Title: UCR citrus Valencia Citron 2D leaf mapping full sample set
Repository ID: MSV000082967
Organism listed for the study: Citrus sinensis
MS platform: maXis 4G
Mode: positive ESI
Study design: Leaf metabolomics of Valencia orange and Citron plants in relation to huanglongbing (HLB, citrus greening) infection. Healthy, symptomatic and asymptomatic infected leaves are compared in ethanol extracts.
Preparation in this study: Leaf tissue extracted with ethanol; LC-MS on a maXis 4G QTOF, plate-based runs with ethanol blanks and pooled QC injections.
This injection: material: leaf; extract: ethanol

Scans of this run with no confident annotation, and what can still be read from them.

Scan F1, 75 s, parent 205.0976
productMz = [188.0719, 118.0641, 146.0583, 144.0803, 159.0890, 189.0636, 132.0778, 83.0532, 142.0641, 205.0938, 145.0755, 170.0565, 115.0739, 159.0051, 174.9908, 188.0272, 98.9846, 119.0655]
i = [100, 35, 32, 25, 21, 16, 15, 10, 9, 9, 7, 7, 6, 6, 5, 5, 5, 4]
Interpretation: The ion is C11H13N2O2+. This scan alone may not settle the call.

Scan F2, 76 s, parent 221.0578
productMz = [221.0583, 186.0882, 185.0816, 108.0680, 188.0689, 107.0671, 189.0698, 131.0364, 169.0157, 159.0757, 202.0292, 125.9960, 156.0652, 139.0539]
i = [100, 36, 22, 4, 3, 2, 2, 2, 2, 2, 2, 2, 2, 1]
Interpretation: Likely formula C10H9ClN4 ([M+H]+, ion C10H10ClN4+). This scan alone may not settle the call. (p = 0.90).
Annotated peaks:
  185.0816 C10H9N4+ loss of HCl
  221.0583 C10H10ClN4+ precursor
Possible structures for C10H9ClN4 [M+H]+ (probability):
  4-N-(6-chloropyridazin-3-yl)benzene-1,4-diamine, Nc1ccc(Nc2ccc(Cl)nn2)cc1, p=26%
  4-N-(5-chloropyrimidin-2-yl)benzene-1,4-diamine, Nc1ccc(Nc2ncc(Cl)cn2)cc1, p=4%
  Nc1ccc(Nc2nccc(Cl)n2)cc1 (in silico), p=3%
  none of these, p=67%

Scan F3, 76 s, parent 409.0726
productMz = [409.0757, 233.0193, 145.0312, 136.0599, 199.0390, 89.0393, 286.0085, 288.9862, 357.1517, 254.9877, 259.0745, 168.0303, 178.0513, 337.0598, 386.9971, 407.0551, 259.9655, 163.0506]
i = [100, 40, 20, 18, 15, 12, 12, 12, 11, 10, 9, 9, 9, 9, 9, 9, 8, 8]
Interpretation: Tentative composition C16H18NaO11+. This scan alone may not settle the call.

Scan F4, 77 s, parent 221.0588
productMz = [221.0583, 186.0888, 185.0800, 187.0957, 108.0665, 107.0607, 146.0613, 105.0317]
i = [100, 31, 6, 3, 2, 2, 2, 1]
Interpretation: Likely formula C10H9ClN4 ([M+H]+, ion C10H10ClN4+). This scan alone may not settle the call. (p = 0.92).
Annotated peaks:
  107.0607 C6H7N2+
  221.0583 C10H10ClN4+ precursor

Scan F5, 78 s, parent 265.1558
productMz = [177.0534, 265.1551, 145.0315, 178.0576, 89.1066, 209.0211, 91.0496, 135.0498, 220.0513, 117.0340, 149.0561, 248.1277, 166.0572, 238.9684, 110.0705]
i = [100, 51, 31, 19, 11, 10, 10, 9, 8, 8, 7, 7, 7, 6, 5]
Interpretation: Tentatively Feruloylputrescine, COc1cc(C=CC(=O)NCCCCN)ccc1O or a related isomer (C14H20N2O3, [M+H]+). This scan alone may not settle the call. (p = 0.68).
Annotated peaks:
  89.1066 C4H13N2+
  91.0496 C2H7N2O2+
  117.0340 C8H5O+
  177.0534 C10H9O3+ loss of C4H12N2
  248.1277 C14H18NO3+ loss of NH3
  265.1551 C14H21N2O3+ precursor
Possible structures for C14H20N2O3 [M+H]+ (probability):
  Feruloylputrescine, COc1cc(C=CC(=O)NCCCCN)ccc1O, p=35%
  COc1ccc(C=CC(=O)NCCCCN)cc1O, p=20%
  none of these, p=45%

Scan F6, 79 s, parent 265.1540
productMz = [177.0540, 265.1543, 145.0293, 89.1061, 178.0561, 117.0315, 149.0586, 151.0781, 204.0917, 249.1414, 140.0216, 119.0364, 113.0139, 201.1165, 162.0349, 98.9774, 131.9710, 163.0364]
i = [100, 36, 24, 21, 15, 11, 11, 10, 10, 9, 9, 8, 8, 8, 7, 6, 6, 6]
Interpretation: Tentatively Feruloylputrescine, COc1cc(C=CC(=O)NCCCCN)ccc1O (C14H20N2O3, [M+H]+). Class: Cinnamic acids and derivatives. (p = 0.68).
Annotated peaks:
  89.1061 C4H13N2+
  145.0293 C9H5O2+
  149.0586 C9H9O2+
  177.0540 C10H9O3+ loss of C4H12N2
  265.1543 C14H21N2O3+ precursor
Possible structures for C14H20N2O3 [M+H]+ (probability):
  Feruloylputrescine, COc1cc(C=CC(=O)NCCCCN)ccc1O, p=68%
  COc1ccc(C=CC(=O)NCCCCN)cc1O, p=17%
  3-(4-butan-2-yloxy-3-methoxyphenyl)prop-2-enehydrazide, CCC(C)Oc1ccc(C=CC(=O)NN)cc1OC, p=7%
  none of these, p=8%

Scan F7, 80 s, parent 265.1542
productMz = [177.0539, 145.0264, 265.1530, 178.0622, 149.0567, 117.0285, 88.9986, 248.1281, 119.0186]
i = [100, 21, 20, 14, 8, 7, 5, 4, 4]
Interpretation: Tentatively Feruloylputrescine, COc1cc(C=CC(=O)NCCCCN)ccc1O or a related isomer (C14H20N2O3, [M+H]+). This scan alone may not settle the call. (p = 0.69).
Annotated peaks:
  117.0285 C3H5N2O3+
  177.0539 C10H9O3+ loss of C4H12N2
  248.1281 C14H18NO3+ loss of NH3
  265.1530 C14H21N2O3+ precursor
Possible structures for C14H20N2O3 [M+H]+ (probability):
  Feruloylputrescine, COc1cc(C=CC(=O)NCCCCN)ccc1O, p=42%
  COc1ccc(C=CC(=O)NCCCCN)cc1O, p=12%
  none of these, p=46%

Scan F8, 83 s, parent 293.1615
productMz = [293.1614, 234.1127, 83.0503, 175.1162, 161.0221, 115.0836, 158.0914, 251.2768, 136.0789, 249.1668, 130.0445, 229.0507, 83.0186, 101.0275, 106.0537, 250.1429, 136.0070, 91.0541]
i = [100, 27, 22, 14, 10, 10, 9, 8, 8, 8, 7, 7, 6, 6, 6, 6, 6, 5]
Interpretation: The ion is C14H21N4O3+. This scan alone may not settle the call.

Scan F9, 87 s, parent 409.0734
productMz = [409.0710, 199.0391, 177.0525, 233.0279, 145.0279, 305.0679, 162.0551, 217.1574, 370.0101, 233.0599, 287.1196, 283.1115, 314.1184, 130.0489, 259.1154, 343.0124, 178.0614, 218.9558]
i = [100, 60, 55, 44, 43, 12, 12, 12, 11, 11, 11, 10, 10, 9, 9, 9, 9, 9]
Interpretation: [M+Na]+ of C16H18O11, probably O-Feruloylgalactaric acid, COc1cc(C=CC(=O)OC(C(=O)O)C(O)C(O)C(O)C(=O)O)ccc1O. Class: Organooxygen compounds. This scan alone may not settle the call. (p = 0.80).
Annotated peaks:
  145.0279 C9H5O2+
  177.0525 C8H10NaO3+
  199.0391 C12H7O3+
  409.0710 C16H18NaO11+ precursor
Possible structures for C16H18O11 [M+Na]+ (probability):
  O-Feruloylgalactaric acid, COc1cc(C=CC(=O)OC(C(=O)O)C(O)C(O)C(O)C(=O)O)ccc1O, p=80%
  none of these, p=20%

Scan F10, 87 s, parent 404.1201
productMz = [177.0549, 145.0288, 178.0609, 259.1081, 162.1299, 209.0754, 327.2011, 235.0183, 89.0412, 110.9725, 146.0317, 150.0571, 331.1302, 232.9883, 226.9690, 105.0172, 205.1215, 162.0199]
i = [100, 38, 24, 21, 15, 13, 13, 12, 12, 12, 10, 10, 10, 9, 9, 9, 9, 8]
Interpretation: Tentatively O-Feruloylgalactaric acid, COc1cc(C=CC(=O)OC(C(=O)O)C(O)C(O)C(O)C(=O)O)ccc1O (C16H18O11, [M+NH4]+). Another ion of the same compound would help confirm this. (p = 0.67).
Annotated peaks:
  105.0172 C3H5O4+
  145.0288 C9H5O2+
  177.0549 C10H9O3+
  205.1215 C13H17O2+

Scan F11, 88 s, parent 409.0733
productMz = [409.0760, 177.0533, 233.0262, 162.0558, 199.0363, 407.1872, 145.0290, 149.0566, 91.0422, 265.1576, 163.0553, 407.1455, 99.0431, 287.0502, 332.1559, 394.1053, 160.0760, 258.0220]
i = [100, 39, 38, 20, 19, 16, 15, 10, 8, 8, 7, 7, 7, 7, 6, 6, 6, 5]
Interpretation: Tentative composition C16H18NaO11+. (p = 0.81).
Annotated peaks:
  99.0431 C5H7O2+
  145.0290 C9H5O2+
  149.0566 C7H10NaO2+
  177.0533 C10H9O3+
  199.0363 C10H8NaO3+
  233.0262 C6H10NaO8+
  287.0502 C13H12NaO6+
  409.0760 C16H18NaO11+ precursor
Possible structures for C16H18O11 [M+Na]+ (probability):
  O-Feruloylgalactaric acid, COc1cc(C=CC(=O)OC(C(=O)O)C(O)C(O)C(O)C(=O)O)ccc1O, p=20%
  none of these, p=80%

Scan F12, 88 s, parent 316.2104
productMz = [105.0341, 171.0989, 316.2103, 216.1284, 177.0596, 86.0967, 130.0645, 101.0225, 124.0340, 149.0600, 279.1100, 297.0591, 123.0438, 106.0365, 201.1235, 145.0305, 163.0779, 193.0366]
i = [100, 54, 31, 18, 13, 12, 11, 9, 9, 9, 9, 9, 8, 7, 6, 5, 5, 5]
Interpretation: Tentative composition C16H30NO5+. This scan alone may not settle the call. (p = 0.73).
Annotated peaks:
  86.0967 C5H12N+
  101.0225 C4H5O3+
  105.0341 C7H5O+
  123.0438 C7H7O2+
  130.0645 C9H8N+
  149.0600 C9H9O2+
  316.2103 C16H30NO5+ precursor
Possible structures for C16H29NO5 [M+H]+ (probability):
  COC(=O)CCC(=O)OCCN1C(C)(C)CC(O)CC1(C)C, p=27%
  C=C(CC(=O)OC)OOCCN1C(C)(C)CC(O)CC1(C)C, p=12%
  none of these, p=61%

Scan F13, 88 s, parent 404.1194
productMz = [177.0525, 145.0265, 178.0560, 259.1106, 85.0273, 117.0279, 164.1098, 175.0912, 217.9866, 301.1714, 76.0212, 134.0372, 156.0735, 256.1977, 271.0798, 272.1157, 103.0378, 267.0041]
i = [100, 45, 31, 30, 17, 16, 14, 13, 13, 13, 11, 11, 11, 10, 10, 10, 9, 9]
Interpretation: Tentative composition C16H22NO11+. Another ion of the same compound would help confirm this. Much of the strong signal is not assigned to this ion.

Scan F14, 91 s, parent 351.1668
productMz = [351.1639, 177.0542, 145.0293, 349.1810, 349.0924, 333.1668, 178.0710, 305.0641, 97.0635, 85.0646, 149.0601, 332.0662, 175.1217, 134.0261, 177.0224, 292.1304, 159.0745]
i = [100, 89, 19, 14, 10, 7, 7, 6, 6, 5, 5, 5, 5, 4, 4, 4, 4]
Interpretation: Likely formula C16H22N4O5 ([M+H]+, ion C16H23N4O5+). (p = 0.80).
Annotated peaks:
  85.0646 C5H9O+
  97.0635 C6H9O+
  145.0293 C9H5O2+
  149.0601 C9H9O2+
  175.1217 C11H15N2+
  177.0542 C10H9O3+
  178.0710 C6H12NO5+
  351.1639 C16H23N4O5+ precursor
Possible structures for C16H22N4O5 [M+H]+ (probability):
  COc1cc(C=CC(=O)NC(CCCNC(=N)N)C(=O)O)ccc1O (in silico), p=19%
  none of these, p=81%

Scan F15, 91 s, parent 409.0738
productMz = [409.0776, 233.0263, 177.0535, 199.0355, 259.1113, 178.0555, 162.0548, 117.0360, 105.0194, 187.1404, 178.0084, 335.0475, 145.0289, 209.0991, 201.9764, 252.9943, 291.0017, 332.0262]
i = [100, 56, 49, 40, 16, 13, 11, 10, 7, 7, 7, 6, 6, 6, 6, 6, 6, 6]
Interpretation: Candidate ion formulas, none certain: C14H21N2O8S2+ (score 0.24, explains 96%).
